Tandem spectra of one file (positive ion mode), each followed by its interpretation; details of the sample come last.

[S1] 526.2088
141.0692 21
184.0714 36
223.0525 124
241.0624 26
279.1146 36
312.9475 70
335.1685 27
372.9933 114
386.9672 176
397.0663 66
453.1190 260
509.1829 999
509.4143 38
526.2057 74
Precursor loses NH3 to 509.1829. Formula candidates: C32H29N3NaO3+ (score 0.12, explains 61%). Retention time: 123 s.

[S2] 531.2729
117.0708 10
119.0862 469 C9H11+
129.0537 11
133.0641 101 C9H9O+
235.1499 21 C18H19+
243.1020 21 C15H15O3+
263.1278 44 C15H19O4+
277.1104 9
307.1181 49 C16H19O6+
397.2010 71 C24H29O5+
411.1783 57 C24H27O6+
472.2929 15
494.0011 10
531.2714 999 C33H39O6+ (precursor)
Best ion formula, uncertain: C33H39O6+. This ion alone may not settle the call. Estimated probability 0.87. Retention time: 123 s.

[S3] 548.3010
119.0863 354 C9H11+
133.0652 75 C9H9O+
135.0801 12
184.0723 35
235.1483 20
243.1008 16
263.1272 118 C15H19O4+
307.1179 40 C16H19O6+
397.1990 120 C24H29O5+
411.1802 65 C24H27O6+
489.2377 19
530.3594 16
531.2732 999 C33H39O6+
548.3042 298 C33H42NO6+ (precursor)
Likely formula C33H38O6 ([M+NH4]+, ion C33H42NO6+). Estimated probability 0.90. Retention time: 124 s.

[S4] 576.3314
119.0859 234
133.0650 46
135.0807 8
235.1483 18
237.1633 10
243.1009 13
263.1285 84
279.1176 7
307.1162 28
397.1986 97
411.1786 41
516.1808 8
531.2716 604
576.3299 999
Small ions: 119.0859 C9H11+. Formula candidates: C28H51NO9P+ (score 0.16, explains 97%). Retention time: 126 s.

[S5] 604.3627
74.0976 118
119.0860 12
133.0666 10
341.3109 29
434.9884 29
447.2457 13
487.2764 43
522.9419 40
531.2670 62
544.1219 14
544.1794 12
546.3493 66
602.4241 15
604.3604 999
Small ions: 119.0860 C9H11+, 74.0976 C4H12N+. Retention time: 127 s.

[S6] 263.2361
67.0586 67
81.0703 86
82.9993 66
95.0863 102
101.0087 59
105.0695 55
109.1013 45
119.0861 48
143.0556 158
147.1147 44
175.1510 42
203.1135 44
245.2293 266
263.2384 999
Best ion formula, uncertain: C18H31O+. This ion alone may not settle the call. Retention time: 128 s.

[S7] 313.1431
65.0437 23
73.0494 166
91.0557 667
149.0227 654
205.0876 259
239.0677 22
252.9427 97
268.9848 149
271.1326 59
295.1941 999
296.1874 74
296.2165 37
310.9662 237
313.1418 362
Best ion formula, uncertain: C19H21O4+. This scan alone may not settle the call. Retention time: 128 s.

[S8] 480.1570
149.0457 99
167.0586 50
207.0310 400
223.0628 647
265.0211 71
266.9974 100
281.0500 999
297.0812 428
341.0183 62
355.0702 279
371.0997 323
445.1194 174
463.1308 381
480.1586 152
Precursor loses NH3 to 463.1308, H2O + NH3 to 445.1194. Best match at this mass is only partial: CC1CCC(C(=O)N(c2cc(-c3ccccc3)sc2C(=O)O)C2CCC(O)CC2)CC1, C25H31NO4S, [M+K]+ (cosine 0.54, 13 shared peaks). Retention time: 129 s.

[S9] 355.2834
81.0709 59 C6H9+
95.0865 50 C7H11+
121.1012 37
123.1171 36
133.1012 39
149.1326 38
161.1316 54
163.1476 43 C12H19+
175.1482 43 C13H19+
245.2263 307 C18H29+
263.2369 471 C18H31O+
295.1945 999
337.2739 437 C21H37O3+
355.2836 451 C21H39O4+ (precursor)
The ion is C21H39O4+. Estimated probability 1.00. Retention time: 131 s.

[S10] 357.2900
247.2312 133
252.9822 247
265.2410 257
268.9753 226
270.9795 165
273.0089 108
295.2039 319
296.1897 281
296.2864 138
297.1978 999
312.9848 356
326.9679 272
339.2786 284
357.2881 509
Best ion formula, uncertain: C21H39O4+. What was isolated is the M+2 isotope of that ion. Retention time: 131 s.

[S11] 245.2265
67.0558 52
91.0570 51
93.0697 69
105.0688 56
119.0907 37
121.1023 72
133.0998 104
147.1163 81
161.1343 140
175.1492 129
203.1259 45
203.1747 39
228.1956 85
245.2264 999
The ion is C18H29+. This scan alone may not settle the call. Retention time: 133 s.

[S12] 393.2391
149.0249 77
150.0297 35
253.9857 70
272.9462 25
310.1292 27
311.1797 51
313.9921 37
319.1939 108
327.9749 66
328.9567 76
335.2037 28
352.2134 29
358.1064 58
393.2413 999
Best ion formula, uncertain: C21H38KO4+. This ion alone may not settle the call. Retention time: 136 s.

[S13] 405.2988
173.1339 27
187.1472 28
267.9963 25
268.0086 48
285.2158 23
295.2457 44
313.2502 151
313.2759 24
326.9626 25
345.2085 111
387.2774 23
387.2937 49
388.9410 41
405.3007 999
Best ion formula, uncertain: C25H41O4+. This scan alone may not settle the call. Retention time: 136 s.

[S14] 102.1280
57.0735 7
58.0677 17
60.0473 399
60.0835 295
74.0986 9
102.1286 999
Best ion formula, uncertain: C6H16N+. Retention time: 139 s.

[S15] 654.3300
337.0238 38
393.0864 42 C15H23O8P2+
469.1169 30
525.1795 133 C25H35O8P2+
581.2409 385 C29H43O8P2+
635.2690 12
637.3031 999 C33H51O8P2+
654.3304 153 C33H54NO8P2+ (precursor)
[M+NH4]+ of C33H50O8P2; best candidate, uncertain: CC(C)(C)c1ccc(OP2(=O)OCC3(CO2)COP(=O)(Oc2ccc(C(C)(C)C)cc2C(C)(C)C)OC3)c(C(C)(C)C)c1. Estimated probability 0.63. Retention time: 153 s.
Possible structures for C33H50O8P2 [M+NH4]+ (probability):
  0.63 CC(C)(C)c1ccc(OP2(=O)OCC3(CO2)COP(=O)(Oc2ccc(C(C)(C)C)cc2C(C)(C)C)OC3)c(C(C)(C)C)c1
  0.37 something else

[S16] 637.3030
239.0476 9
337.0237 70 C11H15O8P2+
393.0854 70 C15H23O8P2+
469.1168 42 C21H27O8P2+
525.1801 220 C25H35O8P2+
581.2429 670 C29H43O8P2+
635.2698 7
637.3052 999 C33H51O8P2+ (precursor)
Best ion formula, uncertain: C33H51O8P2+. This ion alone may not settle the call. Estimated probability 0.76. Retention time: 154 s.

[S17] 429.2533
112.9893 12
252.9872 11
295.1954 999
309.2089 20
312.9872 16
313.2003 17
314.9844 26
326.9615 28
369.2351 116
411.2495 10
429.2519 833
Precursor loses C2H4O2 to 369.2351. Formula candidates: C28H33N2O2+ (score 0.31, explains 62%). Retention time: 159 s.

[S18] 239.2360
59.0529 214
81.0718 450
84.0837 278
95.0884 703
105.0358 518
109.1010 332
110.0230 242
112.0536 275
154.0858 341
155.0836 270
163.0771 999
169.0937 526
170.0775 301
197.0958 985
Small ions: 109.1010 C8H13+. Retention time: 161 s.

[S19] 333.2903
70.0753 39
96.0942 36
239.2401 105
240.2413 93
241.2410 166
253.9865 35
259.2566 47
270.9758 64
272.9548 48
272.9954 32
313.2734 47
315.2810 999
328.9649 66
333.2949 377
Precursor loses H2O to 315.2810. Formula candidates: C21H37N2O+ (score 0.87, explains 37%); C19H42O2P+ (score 0.10, explains 34%). The first would be C21H36N2O as [M+H]+. Retention time: 161 s.

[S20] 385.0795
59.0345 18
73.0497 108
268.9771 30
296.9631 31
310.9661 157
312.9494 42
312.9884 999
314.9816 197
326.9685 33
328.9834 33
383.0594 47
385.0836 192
Likely inorganic or metal-containing ion. Estimated probability 0.80. Retention time: 162 s.

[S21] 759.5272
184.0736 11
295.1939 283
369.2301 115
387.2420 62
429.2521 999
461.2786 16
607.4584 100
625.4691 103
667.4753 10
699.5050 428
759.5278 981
Precursor loses C2H4O2 to 699.5050. Formula candidates: C40H76N2O9P+ (score 0.10, explains 100%). Retention time: 163 s.

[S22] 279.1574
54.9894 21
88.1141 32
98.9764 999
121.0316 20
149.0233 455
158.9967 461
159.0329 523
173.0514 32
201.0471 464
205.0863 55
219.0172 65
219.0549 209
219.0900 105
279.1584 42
Reads as calcium adduct ion (CaC10H27N2O4+). Estimated probability 0.73. Retention time: 166 s.

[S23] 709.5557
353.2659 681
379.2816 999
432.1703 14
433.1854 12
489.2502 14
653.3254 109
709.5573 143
Formula candidates: C40H78NaO8+ (score 0.13, explains 73%). Retention time: 168 s.

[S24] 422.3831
71.0910 30
89.0598 103
127.1118 40 C8H15O+
133.0841 66
149.0290 46
151.0984 214
319.2839 999 C18H39O4+
321.2021 68
339.2027 33
387.3312 70
405.3118 27
405.3494 85
405.3649 203
422.3889 242 C23H52NO5+ (precursor)
Best ion formula, uncertain: C23H52NO5+. This spectrum alone may not be enough to confirm it. Estimated probability 0.63. Retention time: 169 s.
Possible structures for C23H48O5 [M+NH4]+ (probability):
  0.26 2-[2-[2-(2-pentadecoxyethoxy)ethoxy]ethoxy]ethanol, CCCCCCCCCCCCCCCOCCOCCOCCOCCO
  0.74 something else

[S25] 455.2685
321.2083 999
335.2269 16
395.2471 187 C26H32N2Na+
455.2665 593 C28H36N2NaO2+ (precursor)
Best ion formula, uncertain: C28H36N2NaO2+. This ion alone may not settle the call. Estimated probability 0.65. Retention time: 170 s.

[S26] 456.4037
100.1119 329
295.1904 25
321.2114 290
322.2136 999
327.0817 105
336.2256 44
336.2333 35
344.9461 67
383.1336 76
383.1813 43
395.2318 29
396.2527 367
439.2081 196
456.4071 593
Best ion formula, uncertain: C27H54NO4+. This scan alone may not settle the call. Some main peaks are unassigned, so the spectrum may be mixed. Retention time: 172 s.

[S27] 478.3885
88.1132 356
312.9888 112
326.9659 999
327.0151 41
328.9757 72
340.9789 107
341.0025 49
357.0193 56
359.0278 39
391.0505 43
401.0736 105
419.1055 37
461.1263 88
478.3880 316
The ion is C29H52NO4+. This scan alone may not settle the call. Some main peaks are unassigned, so the spectrum may be mixed. Retention time: 172 s.

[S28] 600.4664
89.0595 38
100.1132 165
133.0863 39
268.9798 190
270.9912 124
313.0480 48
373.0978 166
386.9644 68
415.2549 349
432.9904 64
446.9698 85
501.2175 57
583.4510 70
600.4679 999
The ion is C30H66NO10+. Retention time: 173 s.

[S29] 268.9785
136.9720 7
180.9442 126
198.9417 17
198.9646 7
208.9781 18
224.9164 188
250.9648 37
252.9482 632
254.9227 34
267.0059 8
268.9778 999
Likely inorganic or metal-containing ion. Estimated probability 0.80. Retention time: 174 s.

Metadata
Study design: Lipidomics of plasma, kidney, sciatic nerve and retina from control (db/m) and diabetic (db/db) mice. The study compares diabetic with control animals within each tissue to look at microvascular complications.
This injection: run type: pooled QC
Project: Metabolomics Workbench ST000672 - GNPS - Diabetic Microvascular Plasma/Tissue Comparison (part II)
